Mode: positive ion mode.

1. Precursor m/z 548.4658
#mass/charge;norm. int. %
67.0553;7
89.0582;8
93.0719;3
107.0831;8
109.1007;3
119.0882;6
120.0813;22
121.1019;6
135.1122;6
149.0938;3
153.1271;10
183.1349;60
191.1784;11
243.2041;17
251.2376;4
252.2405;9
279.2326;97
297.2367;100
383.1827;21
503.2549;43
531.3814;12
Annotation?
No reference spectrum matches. No formula scored well. Fragments with one fitting formula: 121.1019 C9H13+, 120.0813 C8H10N+, 89.0582 C4H9O2+, 67.0553 C5H7+. RT 7.7 min.

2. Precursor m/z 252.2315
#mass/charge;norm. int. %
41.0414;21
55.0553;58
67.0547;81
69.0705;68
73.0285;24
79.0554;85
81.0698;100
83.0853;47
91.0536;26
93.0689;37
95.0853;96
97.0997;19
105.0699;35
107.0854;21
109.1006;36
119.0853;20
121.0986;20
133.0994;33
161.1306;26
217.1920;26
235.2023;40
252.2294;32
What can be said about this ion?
Tentatively the lipid FA 16:2 amide (C16H29NO, [M+H]+). RT 7.7 min.
Annotated peaks: m/z 55.0553 C4H7+ | m/z 67.0547 C5H7+ | m/z 69.0705 C5H9+ | m/z 79.0554 C6H7+ | m/z 81.0698 C6H9+ | m/z 83.0853 C6H11+ | m/z 91.0536 C7H7+ | m/z 93.0689 C7H9+ | m/z 95.0853 C7H11+ | m/z 97.0997 C7H13+ | m/z 105.0699 C8H9+ | m/z 107.0854 C8H11+ | m/z 109.1006 C8H13+ | m/z 119.0853 C9H11+

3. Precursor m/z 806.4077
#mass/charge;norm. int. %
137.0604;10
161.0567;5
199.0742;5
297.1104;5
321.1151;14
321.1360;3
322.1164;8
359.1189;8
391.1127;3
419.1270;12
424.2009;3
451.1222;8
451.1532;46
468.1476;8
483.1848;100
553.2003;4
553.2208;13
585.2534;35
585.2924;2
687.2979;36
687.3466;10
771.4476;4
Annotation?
Best ion formula, uncertain: C45H60NO12+. RT 7.7 min.
Annotated peaks: m/z 137.0604 C8H9O2+ | m/z 199.0742 C13H11O2+ | m/z 297.1104 C18H17O4+ | m/z 322.1164 C12H20NO9+ | m/z 359.1189 C12H23O12+ | m/z 419.1270 C28H19O4+ | m/z 451.1222 C21H23O11+ | m/z 468.1476 C21H26NO11+ | m/z 585.2534 C35H37O8+ | m/z 687.3466 C41H51O9+

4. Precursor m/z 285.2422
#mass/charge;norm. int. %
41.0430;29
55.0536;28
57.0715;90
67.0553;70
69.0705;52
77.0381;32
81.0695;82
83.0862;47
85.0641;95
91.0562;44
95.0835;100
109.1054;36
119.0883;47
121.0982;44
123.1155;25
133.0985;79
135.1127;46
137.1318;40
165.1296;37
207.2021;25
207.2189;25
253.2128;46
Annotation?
Composition C17H33O3+; not identified further. Much of the strong signal is not assigned to this ion. RT 7.7 min.

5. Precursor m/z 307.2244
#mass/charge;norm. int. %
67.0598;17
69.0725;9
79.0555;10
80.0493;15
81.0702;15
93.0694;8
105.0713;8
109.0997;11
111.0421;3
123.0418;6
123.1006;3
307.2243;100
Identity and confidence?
Composition C17H32NaO3+; not identified further. Another ion of the same compound would help confirm this. RT 7.7 min.
Annotated peaks: m/z 79.0555 C6H7+ | m/z 81.0702 C6H9+ | m/z 93.0694 C7H9+ | m/z 105.0713 C8H9+ | m/z 111.0421 C4H8NaO2+ | m/z 123.0418 C5H8NaO2+ | m/z 307.2243 C17H32NaO3+ precursor

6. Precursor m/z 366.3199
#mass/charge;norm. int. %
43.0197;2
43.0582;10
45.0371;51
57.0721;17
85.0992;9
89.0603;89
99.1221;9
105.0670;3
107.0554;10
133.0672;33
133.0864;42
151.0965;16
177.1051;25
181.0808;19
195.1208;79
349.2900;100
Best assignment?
Composition C19H44NO5+; not identified further. A better scan would help confirm this. RT 7.7 min.

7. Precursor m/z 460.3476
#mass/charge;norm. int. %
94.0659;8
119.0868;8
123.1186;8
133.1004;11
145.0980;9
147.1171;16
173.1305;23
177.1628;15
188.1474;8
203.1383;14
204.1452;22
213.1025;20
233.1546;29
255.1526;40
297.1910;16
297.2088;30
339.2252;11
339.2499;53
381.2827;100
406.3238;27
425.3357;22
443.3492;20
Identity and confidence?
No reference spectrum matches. No formula scored well. Fragments with one fitting formula: 147.1171 C11H15+, 123.1186 C9H15+, 94.0659 C6H8N+. RT 7.7 min.

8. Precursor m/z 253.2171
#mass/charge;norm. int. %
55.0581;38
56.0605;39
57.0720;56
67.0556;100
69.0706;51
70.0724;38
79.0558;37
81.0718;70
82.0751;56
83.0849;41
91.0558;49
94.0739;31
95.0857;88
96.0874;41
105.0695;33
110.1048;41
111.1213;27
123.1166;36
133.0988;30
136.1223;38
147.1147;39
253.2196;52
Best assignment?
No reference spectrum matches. No formula scored well. Fragments with one fitting formula: 83.0849 C6H11+, 79.0558 C6H7+, 69.0706 C5H9+, 67.0556 C5H7+. RT 7.7 min.

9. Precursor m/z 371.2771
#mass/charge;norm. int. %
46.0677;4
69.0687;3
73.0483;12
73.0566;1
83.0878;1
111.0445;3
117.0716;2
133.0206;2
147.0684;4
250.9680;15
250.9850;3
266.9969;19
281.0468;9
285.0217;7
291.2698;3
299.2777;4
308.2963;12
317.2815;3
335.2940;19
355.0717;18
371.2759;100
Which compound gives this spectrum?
Reads as siloxane background ion. A better scan would help confirm this. RT 7.7 min.

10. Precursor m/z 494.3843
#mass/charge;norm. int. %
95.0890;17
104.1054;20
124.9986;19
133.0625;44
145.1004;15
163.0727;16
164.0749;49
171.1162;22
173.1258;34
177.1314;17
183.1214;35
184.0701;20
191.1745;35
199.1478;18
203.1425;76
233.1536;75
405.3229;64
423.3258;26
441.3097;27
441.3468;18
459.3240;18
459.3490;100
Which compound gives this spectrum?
Best ion formula, uncertain: C29H52NO5+. RT 7.8 min.
Annotated peaks: m/z 104.1054 C5H14NO+ | m/z 145.1004 C11H13+ | m/z 171.1162 C13H15+ | m/z 199.1478 C15H19+ | m/z 203.1425 C14H19O+ | m/z 233.1536 C15H21O2+ | m/z 423.3258 C29H43O2+ | m/z 459.3490 C29H47O4+

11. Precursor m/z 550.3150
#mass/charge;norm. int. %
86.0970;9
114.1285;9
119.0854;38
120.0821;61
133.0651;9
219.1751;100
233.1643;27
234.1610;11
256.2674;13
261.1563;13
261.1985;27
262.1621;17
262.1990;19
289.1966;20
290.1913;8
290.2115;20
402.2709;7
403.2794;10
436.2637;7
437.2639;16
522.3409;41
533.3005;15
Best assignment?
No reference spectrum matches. No formula scored well. Fragments with one fitting formula: 114.1285 C7H16N+, 86.0970 C5H12N+. RT 7.8 min.

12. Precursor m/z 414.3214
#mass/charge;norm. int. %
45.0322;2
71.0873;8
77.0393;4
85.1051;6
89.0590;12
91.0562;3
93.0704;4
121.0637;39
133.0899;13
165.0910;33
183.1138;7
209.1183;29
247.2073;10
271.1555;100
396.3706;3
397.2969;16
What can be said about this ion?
C23H44NO5+; most likely C23H40O5 as [M+NH4]+. No structure assigned. RT 7.8 min.
Annotated peaks: m/z 71.0873 C5H11+ | m/z 77.0393 C6H5+ | m/z 121.0637 C8H9O+ | m/z 165.0910 C10H13O2+ | m/z 209.1183 C12H17O3+ | m/z 271.1555 C14H23O5+ | m/z 397.2969 C23H41O5+
Chance of each structure for C23H40O5 [M+NH4]+: CCCCCCC(C)(C)c1ccc(OCCOCCOCCOCCO)cc1, p=0.30 | none of these, p=0.70

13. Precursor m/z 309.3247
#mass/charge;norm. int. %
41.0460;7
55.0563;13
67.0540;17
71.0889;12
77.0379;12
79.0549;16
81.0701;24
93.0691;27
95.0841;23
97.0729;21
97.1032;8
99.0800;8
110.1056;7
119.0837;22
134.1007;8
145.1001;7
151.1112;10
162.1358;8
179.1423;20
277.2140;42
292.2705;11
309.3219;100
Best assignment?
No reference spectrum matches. No formula scored well. Fragments with one fitting formula: 79.0549 C6H7+. RT 7.8 min.

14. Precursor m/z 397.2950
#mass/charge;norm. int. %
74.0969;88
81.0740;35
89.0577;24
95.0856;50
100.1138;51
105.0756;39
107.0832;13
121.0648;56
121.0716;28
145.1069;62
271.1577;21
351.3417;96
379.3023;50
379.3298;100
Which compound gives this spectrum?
Best ion formula, uncertain: C23H41O5+. Another ion of the same compound would help confirm this. RT 7.8 min.

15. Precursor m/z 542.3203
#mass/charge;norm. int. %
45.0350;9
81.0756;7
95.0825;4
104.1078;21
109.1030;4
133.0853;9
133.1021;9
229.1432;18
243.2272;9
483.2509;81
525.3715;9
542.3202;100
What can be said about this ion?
Tentatively the lipid LPC 18:2 (C26H50NO7P, [M+Na]+). RT 7.8 min.
Annotated peaks: m/z 45.0350 C2H5O+ | m/z 104.1078 C5H14NO+ | m/z 133.1021 C10H13+ | m/z 483.2509 C23H41NaO7P+ | m/z 542.3202 C26H50NNaO7P+ precursor

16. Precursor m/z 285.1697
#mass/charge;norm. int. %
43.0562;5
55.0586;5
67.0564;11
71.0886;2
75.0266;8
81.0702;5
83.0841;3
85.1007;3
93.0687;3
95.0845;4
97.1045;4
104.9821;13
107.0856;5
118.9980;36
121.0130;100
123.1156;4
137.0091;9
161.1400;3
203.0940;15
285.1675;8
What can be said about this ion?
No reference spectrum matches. Tentative formulas, best first: C15H25O5+ 0.49. RT 7.8 min.

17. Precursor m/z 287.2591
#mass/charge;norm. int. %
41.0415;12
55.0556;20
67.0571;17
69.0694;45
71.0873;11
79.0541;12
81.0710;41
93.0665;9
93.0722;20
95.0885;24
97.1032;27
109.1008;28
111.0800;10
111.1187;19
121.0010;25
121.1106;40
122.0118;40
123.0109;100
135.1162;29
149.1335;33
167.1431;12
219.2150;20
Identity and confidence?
Best ion formula, uncertain: C17H35O3+. A better scan would help confirm this. Much of the strong signal is not assigned to this ion. RT 7.8 min.

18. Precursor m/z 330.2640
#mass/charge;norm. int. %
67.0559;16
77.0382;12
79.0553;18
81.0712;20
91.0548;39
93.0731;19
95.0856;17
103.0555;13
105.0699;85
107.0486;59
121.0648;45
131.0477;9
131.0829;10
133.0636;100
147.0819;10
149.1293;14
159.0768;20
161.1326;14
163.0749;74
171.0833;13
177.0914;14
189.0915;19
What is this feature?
Best ion formula, uncertain: C18H36NO4+. RT 7.8 min.
Annotated peaks: m/z 67.0559 C5H7+ | m/z 77.0382 C6H5+ | m/z 79.0553 C6H7+ | m/z 81.0712 C6H9+ | m/z 91.0548 C7H7+ | m/z 95.0856 C7H11+ | m/z 103.0555 C8H7+ | m/z 105.0699 C8H9+ | m/z 107.0486 C7H7O+ | m/z 121.0648 C8H9O+ | m/z 131.0477 C9H7O+ | m/z 133.0636 C9H9O+ | m/z 147.0819 C10H11O+ | m/z 161.1326 C12H17+ | m/z 163.0749 C10H11O2+ | m/z 177.0914 C11H13O2+

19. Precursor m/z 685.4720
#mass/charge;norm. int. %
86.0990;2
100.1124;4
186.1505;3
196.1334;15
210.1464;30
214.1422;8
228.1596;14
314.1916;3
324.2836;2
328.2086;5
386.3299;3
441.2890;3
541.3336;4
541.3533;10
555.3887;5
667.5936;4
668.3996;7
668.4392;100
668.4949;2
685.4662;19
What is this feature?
Composition C35H65N4O9+; not identified further. RT 7.8 min.

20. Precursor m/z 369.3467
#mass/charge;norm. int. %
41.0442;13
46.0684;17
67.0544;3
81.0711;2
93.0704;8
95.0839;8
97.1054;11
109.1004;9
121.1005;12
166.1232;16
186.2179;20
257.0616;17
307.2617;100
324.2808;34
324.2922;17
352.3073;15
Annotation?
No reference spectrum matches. Tentative formulas, best first: C22H45N2O2+ 0.14. Fragments with one fitting formula: 93.0704 C7H9+. RT 7.8 min.

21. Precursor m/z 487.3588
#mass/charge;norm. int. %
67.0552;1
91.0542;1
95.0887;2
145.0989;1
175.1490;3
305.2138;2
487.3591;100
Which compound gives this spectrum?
C25H52NaO7+; most likely C25H52O7 as [M+Na]+. No structure assigned. Likely class: Organooxygen compounds. Another ion of the same compound would help confirm this. RT 7.8 min.
Annotated peaks: m/z 67.0552 C5H7+ | m/z 91.0542 C7H7+ | m/z 175.1490 C13H19+ | m/z 487.3591 C25H52NaO7+ precursor

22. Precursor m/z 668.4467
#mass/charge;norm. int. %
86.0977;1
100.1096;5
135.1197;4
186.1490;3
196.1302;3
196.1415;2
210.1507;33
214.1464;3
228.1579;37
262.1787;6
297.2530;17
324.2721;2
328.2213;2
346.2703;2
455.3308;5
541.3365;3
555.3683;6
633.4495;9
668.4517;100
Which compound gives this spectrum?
Likely Enniatin A1, CCC(C)C1C(=O)OC(C(C)C)C(=O)N(C)C(C(C)CC)C(=O)OC(C(C)C)C(=O)N(C)C(C(C)C)C(=O)OC(C(C)C)C(=O)N1C or a close isomer (C35H61N3O9, [M+H]+). Likely class: Peptidomimetics. RT 7.8 min.
Annotated peaks: m/z 186.1490 C10H20NO2+ | m/z 196.1302 C6H18N3O4+ | m/z 210.1507 C12H20NO2+ | m/z 228.1579 C12H22NO3+ | m/z 297.2530 C17H33N2O2+ | m/z 324.2721 C23H34N+ | m/z 328.2213 C16H30N3O4+ | m/z 346.2703 C17H36N3O4+ | m/z 455.3308 C21H47N2O8+ | m/z 541.3365 C29H49O9+ | m/z 668.4517 C35H62N3O9+ precursor
Chance of each structure for C35H61N3O9 [M+H]+: CCC(C)C1OC(=O)C(C(C)C)N(C)C(=O)C(C(C)C)OC(=O)C(CC(C)C)N(C)C(=O)C(C(C)C)OC(=O)C(C(C)C)N(C)C1=O, p=0.25 | Enniatin A1, CCC(C)C1C(=O)OC(C(C)C)C(=O)N(C)C(C(C)CC)C(=O)OC(C(C)C)C(=O)N(C)C(C(C)C)C(=O)OC(C(C)C)C(=O)N1C, p=0.20 | CCC(C)C1C(=O)OC(C(C)C)C(=O)N(C)C(CC(C)C)C(=O)OC(C(C)C)C(=O)N(C)C(C(C)C)C(=O)OC(C(C)C)C(=O)N1C, p=0.20 | CCC(C)C1OC(=O)C(CC(C)C)N(C)C(=O)C(C(C)C)OC(=O)C(C(C)C)N(C)C(=O)C(C(C)C)OC(=O)C(C(C)C)N(C)C1=O, p=0.12 | Enniatin E, CCC(C)C1C(=O)OC(C(C)C)C(=O)N(C)C(C(C)C)C(=O)OC(C(C)C)C(=O)N(C)C(CC(C)C)C(=O)OC(C(C)C)C(=O)N1C, p=0.05 | none of these, p=0.18

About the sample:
Source given for the study: unidentified soil organisms
Mass spectrometer: TripleTOF 5600
Sample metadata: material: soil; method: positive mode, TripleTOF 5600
Data set: Nitrogen deposition soil samples
Repository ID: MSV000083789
